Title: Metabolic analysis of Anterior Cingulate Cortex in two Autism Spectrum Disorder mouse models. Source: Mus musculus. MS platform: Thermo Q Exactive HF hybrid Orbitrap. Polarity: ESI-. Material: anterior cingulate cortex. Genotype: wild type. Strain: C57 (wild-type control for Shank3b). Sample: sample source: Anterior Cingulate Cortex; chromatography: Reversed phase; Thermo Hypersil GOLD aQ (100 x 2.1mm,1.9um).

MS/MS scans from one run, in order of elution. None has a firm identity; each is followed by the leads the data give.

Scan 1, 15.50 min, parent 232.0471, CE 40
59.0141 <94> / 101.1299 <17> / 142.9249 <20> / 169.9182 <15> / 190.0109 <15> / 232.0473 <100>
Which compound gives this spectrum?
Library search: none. Ranked ion formulas (unconfirmed): C8H10NO7- (score 0.22, explains 37%). The spectrum may be mixed.

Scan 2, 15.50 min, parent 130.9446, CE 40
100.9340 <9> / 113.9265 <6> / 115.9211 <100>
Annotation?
Reads as inorganic or metal-containing ion. (p = 0.80)

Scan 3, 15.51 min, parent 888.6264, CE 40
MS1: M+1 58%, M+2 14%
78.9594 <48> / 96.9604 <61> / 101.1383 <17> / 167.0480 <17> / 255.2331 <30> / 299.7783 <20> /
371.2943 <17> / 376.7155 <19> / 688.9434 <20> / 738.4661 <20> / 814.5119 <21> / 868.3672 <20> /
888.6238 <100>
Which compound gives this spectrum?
A weak lead: SHexCer 42:2;O2, C48H91NO11S, [M-H]-.

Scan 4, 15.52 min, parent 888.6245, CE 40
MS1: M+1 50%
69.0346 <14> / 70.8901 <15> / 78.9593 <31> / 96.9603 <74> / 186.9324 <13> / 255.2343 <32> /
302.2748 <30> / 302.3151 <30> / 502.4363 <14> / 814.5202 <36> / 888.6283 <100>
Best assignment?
Tentative composition C48H90NO11S-. A better scan would help confirm this.

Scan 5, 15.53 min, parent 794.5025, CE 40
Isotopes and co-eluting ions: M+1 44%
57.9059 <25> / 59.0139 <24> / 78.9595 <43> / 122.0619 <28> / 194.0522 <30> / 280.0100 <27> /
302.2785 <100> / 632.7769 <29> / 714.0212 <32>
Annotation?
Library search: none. No confident formula.

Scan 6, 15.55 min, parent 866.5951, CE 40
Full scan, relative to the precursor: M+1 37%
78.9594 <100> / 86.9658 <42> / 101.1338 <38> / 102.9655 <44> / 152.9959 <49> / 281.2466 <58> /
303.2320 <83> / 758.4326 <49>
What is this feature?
Tentative composition C48H85NO10P-. A better scan would help confirm this.

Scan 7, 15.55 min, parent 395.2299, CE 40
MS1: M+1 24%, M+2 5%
59.0141 <100> "C2H3O2-" / 149.0096 <6> "C4H5O6-" / 303.1811 <7> / 335.2085 <7> "C16H31O7- (loss of C2H4O2)" / 395.2300 <22> "precursor"
Annotation?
Tentative composition C18H35O9-. This ion alone may not settle the call. (p = 0.68)

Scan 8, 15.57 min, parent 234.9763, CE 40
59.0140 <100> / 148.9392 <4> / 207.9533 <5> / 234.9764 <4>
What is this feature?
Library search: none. Ranked ion formulas (unconfirmed): C6H4ClN2O6- (score 0.10, explains 66%).

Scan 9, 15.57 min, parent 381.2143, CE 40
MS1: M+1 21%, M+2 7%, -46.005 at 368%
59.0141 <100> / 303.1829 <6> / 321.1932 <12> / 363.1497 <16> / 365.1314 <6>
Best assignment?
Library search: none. Ranked ion formulas (unconfirmed): C17H33O9- (score 0.83, explains 66%). Under C17H33O9-: main product ions: 321.1932 C15H29O7-, 303.1829 C15H27O6-, 59.0141 C2H3O2-. Neutral losses: C2H4O2 to 321.1932.

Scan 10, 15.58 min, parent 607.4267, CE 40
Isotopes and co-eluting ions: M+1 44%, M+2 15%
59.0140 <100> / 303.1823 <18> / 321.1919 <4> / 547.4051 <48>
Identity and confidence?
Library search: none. Ranked ion formulas (unconfirmed): C32H63O8S- (score 0.87, explains 89%). Under C32H63O8S-: fragment formulas: 547.4051 C30H59O6S-, 321.1919 C15H29O7-, 303.1823 C15H27O6-, 59.0140 C2H3O2-. Neutral losses: C2H4O2 to 547.4051.

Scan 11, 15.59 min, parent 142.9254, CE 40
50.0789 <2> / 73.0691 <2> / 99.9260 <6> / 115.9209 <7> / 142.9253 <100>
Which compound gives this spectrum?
C3BrN2-; most likely C3HBrN2 as [M-H]-. No structure assigned.

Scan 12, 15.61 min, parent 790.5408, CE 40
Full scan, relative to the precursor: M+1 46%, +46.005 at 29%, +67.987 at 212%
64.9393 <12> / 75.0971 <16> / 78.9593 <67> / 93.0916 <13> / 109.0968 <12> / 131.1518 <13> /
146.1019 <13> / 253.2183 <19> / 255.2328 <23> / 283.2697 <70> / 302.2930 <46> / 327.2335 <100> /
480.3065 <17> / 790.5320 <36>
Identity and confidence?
Composition C45H77NO8P-; not identified further. A better scan would help confirm this.

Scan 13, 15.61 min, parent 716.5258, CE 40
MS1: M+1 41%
64.0685 <8> / 73.0657 <8> "C4H9O-" / 78.9591 <8> "O3P-" / 255.2336 <53> "C16H31O2-" / 281.2497 <100> "C18H33O2-" / 302.3041 <30> /
716.5239 <31> "precursor"
What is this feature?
A weak lead: PE 34:1, C39H76NO8P, [M-H]-. (p = 0.52)

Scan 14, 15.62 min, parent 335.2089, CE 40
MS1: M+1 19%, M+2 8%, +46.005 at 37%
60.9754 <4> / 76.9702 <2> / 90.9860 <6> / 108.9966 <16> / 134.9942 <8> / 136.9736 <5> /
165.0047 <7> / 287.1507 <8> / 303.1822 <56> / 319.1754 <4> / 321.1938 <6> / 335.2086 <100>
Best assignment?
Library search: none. Ranked ion formulas (unconfirmed): C16H31O7- (score 0.80, explains 47%). Under C16H31O7-: fragments: 303.1822 C15H27O6-, 287.1507 C14H23O6-, 165.0047 C4H5O7-, 136.9736 C2HO7-, 134.9942 C3H3O6-. Neutral losses: CH4O to 303.1822.

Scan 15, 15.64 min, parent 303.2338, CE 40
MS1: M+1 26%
87.9332 <8> / 259.2441 <9> "C19H31- (loss of CO2)" / 303.2339 <100> "precursor"
Best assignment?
C20H31O2-; most likely C20H32O2 as [M-H]-. No structure assigned. A better scan would help confirm this. (p = 0.83)

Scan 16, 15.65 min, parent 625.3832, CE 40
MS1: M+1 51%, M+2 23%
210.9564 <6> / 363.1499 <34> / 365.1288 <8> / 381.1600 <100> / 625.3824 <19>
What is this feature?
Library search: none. Ranked ion formulas (unconfirmed): C31H61O8S2- (score 0.82, explains 82%). Under C31H61O8S2-: peaks explained: 381.1600 C16H29O8S-, 365.1288 C15H25O8S-, 363.1499 C16H27O7S-, 210.9564 C4H3O8S-.

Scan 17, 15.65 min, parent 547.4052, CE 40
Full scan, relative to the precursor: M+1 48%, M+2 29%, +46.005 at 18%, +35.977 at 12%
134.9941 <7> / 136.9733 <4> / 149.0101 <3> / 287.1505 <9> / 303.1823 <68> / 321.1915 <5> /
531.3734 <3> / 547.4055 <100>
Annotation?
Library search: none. Ranked ion formulas (unconfirmed): C30H59O6S- (score 0.42, explains 56%).

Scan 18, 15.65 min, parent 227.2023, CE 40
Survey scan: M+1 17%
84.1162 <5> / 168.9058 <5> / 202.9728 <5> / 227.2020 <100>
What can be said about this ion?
Tentative composition C14H27O2-.

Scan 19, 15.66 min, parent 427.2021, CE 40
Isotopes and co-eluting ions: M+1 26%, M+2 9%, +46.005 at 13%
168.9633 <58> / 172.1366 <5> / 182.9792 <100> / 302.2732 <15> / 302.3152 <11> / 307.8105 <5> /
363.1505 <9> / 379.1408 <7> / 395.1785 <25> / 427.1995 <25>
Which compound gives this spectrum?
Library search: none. Ranked ion formulas (unconfirmed): C18H35O9S- (score 0.16, explains 52%).
